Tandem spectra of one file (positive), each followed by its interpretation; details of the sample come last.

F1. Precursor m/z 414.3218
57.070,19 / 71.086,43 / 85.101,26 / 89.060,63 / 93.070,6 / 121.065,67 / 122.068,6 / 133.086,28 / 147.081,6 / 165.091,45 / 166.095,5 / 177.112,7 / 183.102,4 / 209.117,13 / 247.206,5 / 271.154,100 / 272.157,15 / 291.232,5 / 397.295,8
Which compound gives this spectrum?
[M+NH4]+ of C23H40O5; a weak lead is nonoxynol 4, CCCCCCCCCc1ccc(OCCOCCOCCOCCO)cc1 or something close to it. (p = 0.51). Eluted at 4.5 min.
Peaks:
- 57.070: C4H9+
- 71.086: C5H11+
- 85.101: C6H13+
- 93.070: C7H9+
- 121.065: C8H9O+
- 147.081: C10H11O+
- 165.091: C10H13O2+
- 183.102: C10H15O3+
- 209.117: C12H17O3+
- 271.154: C14H23O5+ (loss of C9H21N)
- 397.295: C23H41O5+ (loss of NH3)
Structure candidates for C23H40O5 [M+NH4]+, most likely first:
- CCCCCCC(C)(C)c1ccc(OCCOCCOCCOCCO)cc1 (0.30)
- nonoxynol 4, CCCCCCCCCc1ccc(OCCOCCOCCOCCO)cc1 (0.19)
- something else (0.51)

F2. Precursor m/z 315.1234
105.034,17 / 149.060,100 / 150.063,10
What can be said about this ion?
[M+H]+ of C18H18O5, probably Diethylene glycol dibenzoate, O=C(OCCOCCOC(=O)c1ccccc1)c1ccccc1. (p = 0.84). Eluted at 4.6 min.
Peaks:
- 105.034: C7H5O+ benzoyl
- 149.060: C9H9O2+ (piece *CCOC(=O)c1ccccc1)
Structure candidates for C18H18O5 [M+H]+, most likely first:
- Diethylene glycol dibenzoate, O=C(OCCOCCOC(=O)c1ccccc1)c1ccccc1 (0.84)
- something else (0.16)

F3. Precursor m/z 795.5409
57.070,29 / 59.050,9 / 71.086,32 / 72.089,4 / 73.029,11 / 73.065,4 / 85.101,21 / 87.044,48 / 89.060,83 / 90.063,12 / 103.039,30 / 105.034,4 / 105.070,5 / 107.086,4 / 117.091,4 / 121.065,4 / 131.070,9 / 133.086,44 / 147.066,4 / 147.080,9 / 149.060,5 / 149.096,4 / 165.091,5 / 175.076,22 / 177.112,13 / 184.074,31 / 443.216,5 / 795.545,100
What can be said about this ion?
Fragments with one fitting formula: 117.091 C6H13O2+, 107.086 C8H11+, 105.070 C8H9+, 103.039 C4H7O3+, 89.060 C4H9O2+, 87.044 C4H7O2+, 85.101 C6H13+, 73.029 C3H5O2+, 71.086 C5H11+, 59.050 C3H7O+, 57.070 C4H9+. Commonly read as 89.060 (polyethylene glycol unit), though other structures fit. No confident formula. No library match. Eluted at 4.6 min.

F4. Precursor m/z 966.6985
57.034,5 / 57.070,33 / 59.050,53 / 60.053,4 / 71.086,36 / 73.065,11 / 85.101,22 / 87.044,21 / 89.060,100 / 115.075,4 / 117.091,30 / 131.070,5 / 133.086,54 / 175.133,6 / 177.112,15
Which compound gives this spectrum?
[M+NH4]+ of C47H96O18; a weak lead is CCCCCCCCCCCCCOCCOCCOCCOCCOCCOCCOCCOCCOCCOCCOCCOCCOCCOCCOCCOCCOCCO or something close to it. (p = 0.51). Eluted at 4.6 min.
Peaks:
- 57.034: C3H5O+
- 57.070: C4H9+
- 59.050: C3H7O+
- 71.086: C5H11+
- 73.065: C4H9O+
- 85.101: C6H13+
- 87.044: C4H7O2+
- 89.060: C4H9O2+
- 115.075: C6H11O2+
- 117.091: C6H13O2+
- 131.070: C6H11O3+
- 133.086: C6H13O3+
- 175.133: C9H19O3+
- 177.112: C8H17O4+
Structure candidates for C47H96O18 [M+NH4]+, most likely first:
- CCCCCCCCCCCCCOCCOCCOCCOCCOCCOCCOCCOCCOCCOCCOCCOCCOCCOCCOCCOCCOCCO (0.28)
- CC(C)CCCCCCCCCCOCCOCCOCCOCCOCCOCCOCCOCCOCCOCCOCCOCCOCCOCCOCCOCCOCCO (0.15)
- something else (0.57)

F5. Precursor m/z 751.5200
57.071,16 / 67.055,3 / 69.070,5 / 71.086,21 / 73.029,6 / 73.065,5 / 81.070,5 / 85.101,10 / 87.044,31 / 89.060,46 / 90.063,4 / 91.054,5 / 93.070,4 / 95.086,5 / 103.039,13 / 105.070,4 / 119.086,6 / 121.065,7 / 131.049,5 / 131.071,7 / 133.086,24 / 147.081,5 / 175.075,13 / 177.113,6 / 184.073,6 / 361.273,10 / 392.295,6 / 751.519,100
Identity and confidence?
Fragments with one fitting formula: 133.086 C6H13O3+, 131.071 C6H11O3+, 119.086 C9H11+, 105.070 C8H9+, 103.039 C4H7O3+, 95.086 C7H11+, 93.070 C7H9+, 91.054 C7H7+, 89.060 C4H9O2+, 87.044 C4H7O2+, 85.101 C6H13+, 81.070 C6H9+, 73.065 C4H9O+, 73.029 C3H5O2+, 71.086 C5H11+, 69.070 C5H9+, 67.055 C5H7+, 57.071 C4H9+. Commonly read as 133.086 (polyethylene glycol unit), 89.060 (polyethylene glycol unit), though other structures fit. Candidate ion formulas, none certain: C39H75O13+ (score 0.42, explains 96%). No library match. Eluted at 4.6 min.

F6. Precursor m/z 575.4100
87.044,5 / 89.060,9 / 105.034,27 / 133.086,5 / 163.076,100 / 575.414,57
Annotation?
Best ion formula, uncertain: C29H60NaO9+. Another ion of the same compound would help confirm this. (p = 0.58). Eluted at 4.6 min.
Peaks:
- 87.044: C4H7O2+
- 89.060: C4H9O2+
- 105.034: C7H5O+
- 133.086: C6H13O3+
- 163.076: C10H11O2+
- 575.414: C29H60NaO9+ precursor

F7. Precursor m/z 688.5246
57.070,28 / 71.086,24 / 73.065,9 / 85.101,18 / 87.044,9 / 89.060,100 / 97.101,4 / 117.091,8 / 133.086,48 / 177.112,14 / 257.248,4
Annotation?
[M+NH4]+ of C34H70O12; a weak lead is CCCCCCCCCCCCOCCOCCOCCOCCOCCOCCOCCOCCOCCOCCOCCO or something close to it. Class: Organooxygen compounds. (p = 0.57). Eluted at 4.6 min.
Peaks:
- 57.070: C4H9+
- 71.086: C5H11+
- 73.065: C4H9O+
- 85.101: C6H13+
- 87.044: C4H7O2+
- 89.060: C4H9O2+
- 97.101: C7H13+
- 117.091: C6H13O2+
- 133.086: C6H13O3+
- 177.112: C8H17O4+
- 257.248: C16H33O2+
Structure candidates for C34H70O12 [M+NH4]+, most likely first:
- CCCCCCCCCCCCOCCOCCOCCOCCOCCOCCOCCOCCOCCOCCOCCO (0.57)
- something else (0.43)

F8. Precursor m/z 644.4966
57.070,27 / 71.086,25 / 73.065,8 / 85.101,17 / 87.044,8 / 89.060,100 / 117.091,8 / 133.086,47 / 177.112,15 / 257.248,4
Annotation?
[M+NH4]+ of C32H66O11; a weak lead is CCCCCCCCCCCCOCCOCCOCCOCCOCCOCCOCCOCCOCCOCCO or something close to it. Class: Organooxygen compounds. (p = 0.54). Eluted at 4.6 min.
Peaks:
- 57.070: C4H9+
- 71.086: C5H11+
- 73.065: C4H9O+
- 85.101: C6H13+
- 87.044: C4H7O2+
- 89.060: C4H9O2+
- 117.091: C6H13O2+
- 133.086: C6H13O3+
- 177.112: C8H17O4+
- 257.248: C16H33O2+
Structure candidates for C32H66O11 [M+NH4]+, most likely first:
- CCCCCCCCCCCCOCCOCCOCCOCCOCCOCCOCCOCCOCCOCCO (0.54)
- something else (0.46)

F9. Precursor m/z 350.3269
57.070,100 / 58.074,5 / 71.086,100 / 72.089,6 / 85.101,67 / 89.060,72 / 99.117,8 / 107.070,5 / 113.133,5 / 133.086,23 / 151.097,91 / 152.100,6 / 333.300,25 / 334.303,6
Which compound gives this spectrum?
[M+NH4]+ of C19H40O4; a weak lead is 2-[2-(2-tridecoxyethoxy)ethoxy]ethanol, CCCCCCCCCCCCCOCCOCCOCCO or something close to it. Class: Organooxygen compounds. (p = 0.59). Eluted at 4.6 min.
Peaks:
- 57.070: C4H9+
- 71.086: C5H11+
- 85.101: C6H13+
- 99.117: C7H15+
- 107.070: C4H11O3+
- 113.133: C8H17+
- 151.097: C6H15O4+ (loss of C13H29N)
- 333.300: C19H41O4+ (loss of NH3)
Structure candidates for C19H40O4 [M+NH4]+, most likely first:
- 2-[2-(2-tridecoxyethoxy)ethoxy]ethanol, CCCCCCCCCCCCCOCCOCCOCCO (0.59)
- 2-[2-[2-(11-methyldodecoxy)ethoxy]ethoxy]ethanol, CC(C)CCCCCCCCCCOCCOCCOCCO (0.07)
- something else (0.34)

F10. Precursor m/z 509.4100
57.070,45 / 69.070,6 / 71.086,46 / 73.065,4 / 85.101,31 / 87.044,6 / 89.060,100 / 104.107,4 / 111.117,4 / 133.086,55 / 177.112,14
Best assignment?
Fragments with one fitting formula: 89.060 C4H9O2+, 87.044 C4H7O2+, 85.101 C6H13+, 71.086 C5H11+, 69.070 C5H9+, 57.070 C4H9+. Commonly read as 89.060 (polyethylene glycol unit), though other structures fit. No confident formula. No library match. Eluted at 4.6 min.

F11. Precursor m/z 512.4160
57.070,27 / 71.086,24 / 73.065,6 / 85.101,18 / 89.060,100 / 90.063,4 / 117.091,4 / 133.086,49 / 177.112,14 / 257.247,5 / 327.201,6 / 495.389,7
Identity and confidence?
[M+NH4]+ of C26H54O8; a weak lead is Dodecylheptaglycol, CCCCCCCCCCCCOCCOCCOCCOCCOCCOCCOCCO or something close to it. Class: Organooxygen compounds. (p = 0.54). Eluted at 4.6 min.
Peaks:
- 57.070: C4H9+
- 71.086: C5H11+
- 73.065: C4H9O+
- 85.101: C6H13+
- 89.060: C4H9O2+
- 117.091: C6H13O2+
- 133.086: C6H13O3+
- 177.112: C8H17O4+
- 257.247: C16H33O2+
- 327.201: C14H31O8+ (loss of C12H27N)
- 495.389: C26H55O8+ (loss of NH3)
Structure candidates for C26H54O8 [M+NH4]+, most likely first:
- Dodecylheptaglycol, CCCCCCCCCCCCOCCOCCOCCOCCOCCOCCOCCO (0.54)
- something else (0.46)

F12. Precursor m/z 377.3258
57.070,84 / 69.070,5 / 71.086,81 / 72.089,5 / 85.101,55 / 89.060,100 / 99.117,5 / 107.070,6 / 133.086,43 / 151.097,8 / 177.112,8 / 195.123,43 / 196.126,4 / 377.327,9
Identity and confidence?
[M+H]+ of C21H44O5; a weak lead is 2-[2-[2-(2-tridecoxyethoxy)ethoxy]ethoxy]ethanol, CCCCCCCCCCCCCOCCOCCOCCOCCO or something close to it. Class: Organooxygen compounds. (p = 0.58). Eluted at 4.6 min.
Peaks:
- 57.070: C4H9+
- 69.070: C5H9+
- 71.086: C5H11+
- 85.101: C6H13+
- 99.117: C7H15+
- 107.070: C4H11O3+
- 151.097: C6H15O4+
- 195.123: C8H19O5+ (loss of C13H26)
- 377.327: C21H45O5+ precursor
Structure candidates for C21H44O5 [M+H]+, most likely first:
- 2-[2-[2-(2-tridecoxyethoxy)ethoxy]ethoxy]ethanol, CCCCCCCCCCCCCOCCOCCOCCOCCO (0.58)
- something else (0.42)

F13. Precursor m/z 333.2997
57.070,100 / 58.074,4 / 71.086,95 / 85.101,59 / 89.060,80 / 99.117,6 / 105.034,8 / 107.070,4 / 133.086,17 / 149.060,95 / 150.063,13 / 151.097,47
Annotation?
[M+H]+ of C19H40O4; a weak lead is 2-[2-(2-tridecoxyethoxy)ethoxy]ethanol, CCCCCCCCCCCCCOCCOCCOCCO or something close to it. Class: Organooxygen compounds. (p = 0.63). Eluted at 4.6 min.
Peaks:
- 57.070: C4H9+
- 71.086: C5H11+
- 85.101: C6H13+
- 99.117: C7H15+
- 107.070: C4H11O3+
- 151.097: C6H15O4+ (loss of C13H26)
Structure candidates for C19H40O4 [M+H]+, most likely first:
- 2-[2-(2-tridecoxyethoxy)ethoxy]ethanol, CCCCCCCCCCCCCOCCOCCOCCO (0.63)
- 2-[2-[2-(11-methyldodecoxy)ethoxy]ethoxy]ethanol, CC(C)CCCCCCCCCCOCCOCCOCCO (0.04)
- something else (0.33)

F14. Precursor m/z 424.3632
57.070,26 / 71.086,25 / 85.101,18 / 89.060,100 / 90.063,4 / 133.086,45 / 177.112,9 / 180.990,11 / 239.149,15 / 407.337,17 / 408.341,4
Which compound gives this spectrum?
[M+NH4]+ of C22H46O6; a weak lead is Laureth-5, CCCCCCCCCCCCOCCOCCOCCOCCOCCO or something close to it. Class: Organooxygen compounds. (p = 0.69). Eluted at 4.7 min.
Peaks:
- 57.070: C4H9+
- 71.086: C5H11+
- 85.101: C6H13+
- 239.149: C10H23O6+ (loss of C12H27N)
- 407.337: C22H47O6+ (loss of NH3)
Structure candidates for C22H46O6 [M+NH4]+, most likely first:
- Laureth-5, CCCCCCCCCCCCOCCOCCOCCOCCOCCO (0.69)
- CCCCCC(C)CCCCCOCCOCCOCCOCCOCCO (0.07)
- CCCCCCCCC(C)CCOCCOCCOCCOCCOCCO (0.06)
- CCCCCCC(C)CCCCOCCOCCOCCOCCOCCO (0.03)
- something else (0.15)

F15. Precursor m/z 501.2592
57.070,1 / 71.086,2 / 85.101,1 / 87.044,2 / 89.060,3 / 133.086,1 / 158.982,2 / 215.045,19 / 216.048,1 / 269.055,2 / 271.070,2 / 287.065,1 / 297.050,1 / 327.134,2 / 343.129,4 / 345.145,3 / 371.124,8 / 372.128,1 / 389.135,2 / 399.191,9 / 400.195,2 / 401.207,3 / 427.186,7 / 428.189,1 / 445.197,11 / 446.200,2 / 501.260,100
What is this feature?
Neutral losses: C4H8 to 445.197. Fragments with one fitting formula: 89.060 C4H9O2+, 87.044 C4H7O2+, 71.086 C5H11+, 57.070 C4H9+. Candidate ion formulas, none certain: C27H37N2O7+ (score 0.32, explains 82%). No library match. Eluted at 4.7 min.

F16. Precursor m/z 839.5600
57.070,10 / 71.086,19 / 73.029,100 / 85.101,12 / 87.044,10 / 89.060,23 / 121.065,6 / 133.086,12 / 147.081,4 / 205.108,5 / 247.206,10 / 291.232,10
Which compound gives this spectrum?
Best ion formula, uncertain: C48H81NaO8P+. Another ion of the same compound would help confirm this. (p = 0.74). Eluted at 4.7 min.
Peaks:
- 57.070: C4H9+
- 71.086: C5H11+
- 73.029: C3H5O2+
- 85.101: C6H13+
- 87.044: C4H7O2+
- 121.065: C8H9O+
- 147.081: C10H11O+
- 205.108: C9H17O5+
- 247.206: C17H27O+
- 291.232: C19H31O2+

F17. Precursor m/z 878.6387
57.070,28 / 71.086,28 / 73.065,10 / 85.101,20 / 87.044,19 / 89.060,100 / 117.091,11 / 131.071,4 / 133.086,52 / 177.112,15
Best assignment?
[M+NH4]+ of C43H88O16; a weak lead is CCCCCCCCCCCCCOCCOCCOCCOCCOCCOCCOCCOCCOCCOCCOCCOCCOCCOCCOCCO or something close to it. Class: Organooxygen compounds. (p = 0.51). Eluted at 4.7 min.
Peaks:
- 57.070: C4H9+
- 71.086: C5H11+
- 73.065: C4H9O+
- 85.101: C6H13+
- 87.044: C4H7O2+
- 89.060: C4H9O2+
- 117.091: C6H13O2+
- 131.071: C6H11O3+
- 133.086: C6H13O3+
- 177.112: C8H17O4+
Structure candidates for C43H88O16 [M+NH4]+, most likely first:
- CCCCCCCCCCCCCOCCOCCOCCOCCOCCOCCOCCOCCOCCOCCOCCOCCOCCOCCOCCO (0.28)
- CC(C)CCCCCCCCCCOCCOCCOCCOCCOCCOCCOCCOCCOCCOCCOCCOCCOCCOCCOCCO (0.07)
- something else (0.65)

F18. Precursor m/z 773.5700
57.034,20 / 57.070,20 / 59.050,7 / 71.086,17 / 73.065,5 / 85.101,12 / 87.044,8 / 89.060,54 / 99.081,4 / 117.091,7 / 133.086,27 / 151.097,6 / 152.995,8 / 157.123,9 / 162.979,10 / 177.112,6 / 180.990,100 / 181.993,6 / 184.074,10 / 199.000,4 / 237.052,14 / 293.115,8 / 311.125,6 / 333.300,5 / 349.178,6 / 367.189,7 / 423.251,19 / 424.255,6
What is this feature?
Fragments with one fitting formula: 157.123 C9H17O2+, 89.060 C4H9O2+, 87.044 C4H7O2+, 85.101 C6H13+, 73.065 C4H9O+, 71.086 C5H11+, 59.050 C3H7O+, 57.070 C4H9+, 57.034 C3H5O+. Commonly read as 89.060 (polyethylene glycol unit), though other structures fit. No confident formula. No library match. Eluted at 4.7 min.

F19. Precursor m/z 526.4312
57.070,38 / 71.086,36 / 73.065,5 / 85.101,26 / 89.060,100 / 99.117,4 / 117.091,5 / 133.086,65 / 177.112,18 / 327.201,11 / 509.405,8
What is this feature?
[M+NH4]+ of C27H56O8; a weak lead is CCCCCCCCCCCCCOCCOCCOCCOCCOCCOCCOCCO or something close to it. Class: Organooxygen compounds. (p = 0.69). Eluted at 4.7 min.
Peaks:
- 57.070: C4H9+
- 71.086: C5H11+
- 73.065: C4H9O+
- 85.101: C6H13+
- 99.117: C7H15+
- 117.091: C6H13O2+
- 327.201: C14H31O8+ (loss of C13H29N)
- 509.405: C27H57O8+ (loss of NH3)
Structure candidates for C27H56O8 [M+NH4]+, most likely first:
- CCCCCCCCCCCCCOCCOCCOCCOCCOCCOCCOCCO (0.69)
- CC(C)CCCCCCCCCCOCCOCCOCCOCCOCCOCCOCCO (0.04)
- something else (0.27)

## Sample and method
Source: Homo sapiens
Instrument: Q Exactive
Time: day 6
Extract: ethanol-water (9:1)
Method: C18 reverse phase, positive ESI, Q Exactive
Material: feces
Keywords: SEED, untargeted metabolomics, fecal
Accession: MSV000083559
